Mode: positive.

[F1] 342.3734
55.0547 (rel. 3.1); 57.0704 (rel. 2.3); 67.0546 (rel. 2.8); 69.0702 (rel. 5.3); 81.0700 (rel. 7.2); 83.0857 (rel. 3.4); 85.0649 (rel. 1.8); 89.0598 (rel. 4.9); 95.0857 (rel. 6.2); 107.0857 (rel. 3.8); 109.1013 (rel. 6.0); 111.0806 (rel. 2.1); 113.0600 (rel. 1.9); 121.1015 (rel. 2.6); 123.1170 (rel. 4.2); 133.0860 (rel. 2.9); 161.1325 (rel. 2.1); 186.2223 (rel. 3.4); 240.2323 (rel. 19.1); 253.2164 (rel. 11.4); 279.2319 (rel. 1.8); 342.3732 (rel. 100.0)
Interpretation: Small ions: 123.1170 C9H15+, 109.1013 C8H13+, 107.0857 C8H11+, 95.0857 C7H11+, 89.0598 C4H9O2+, 83.0857 C6H11+, 81.0700 C6H9+, 69.0702 C5H9+. Often a marker: 89.0598 (polyethylene glycol unit); isomers are possible. RT = 4.6 min

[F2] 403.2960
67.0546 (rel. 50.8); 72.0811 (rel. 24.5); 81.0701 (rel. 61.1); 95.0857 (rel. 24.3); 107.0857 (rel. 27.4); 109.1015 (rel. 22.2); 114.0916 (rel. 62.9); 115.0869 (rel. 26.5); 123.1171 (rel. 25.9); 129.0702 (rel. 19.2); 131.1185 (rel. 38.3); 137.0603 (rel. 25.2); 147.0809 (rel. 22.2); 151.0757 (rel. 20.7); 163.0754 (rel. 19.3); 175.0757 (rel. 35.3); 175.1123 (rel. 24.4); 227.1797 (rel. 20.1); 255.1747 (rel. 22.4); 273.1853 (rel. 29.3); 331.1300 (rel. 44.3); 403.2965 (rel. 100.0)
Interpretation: Fragments: 114.0916 C6H12NO+, 81.0701 C6H9+. Best ion formula, uncertain: C24H39N2O3+. RT = 4.7 min

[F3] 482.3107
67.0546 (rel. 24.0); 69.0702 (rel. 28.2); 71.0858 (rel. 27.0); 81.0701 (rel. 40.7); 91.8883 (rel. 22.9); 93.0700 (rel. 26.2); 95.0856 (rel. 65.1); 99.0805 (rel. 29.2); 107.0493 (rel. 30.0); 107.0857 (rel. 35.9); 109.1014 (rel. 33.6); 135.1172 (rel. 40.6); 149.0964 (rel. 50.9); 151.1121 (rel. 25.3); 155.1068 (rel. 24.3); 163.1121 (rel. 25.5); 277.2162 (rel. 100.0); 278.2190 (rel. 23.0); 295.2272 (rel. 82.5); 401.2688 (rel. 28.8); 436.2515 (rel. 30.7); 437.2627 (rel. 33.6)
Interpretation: Small ions: 149.0964 C10H13O+, 135.1172 C10H15+, 109.1014 C8H13+, 107.0857 C8H11+, 107.0493 C7H7O+, 99.0805 C6H11O+, 95.0856 C7H11+, 81.0701 C6H9+. Ranked ion formulas (unconfirmed): C26H44NO7+ 0.38. RT = 4.7 min

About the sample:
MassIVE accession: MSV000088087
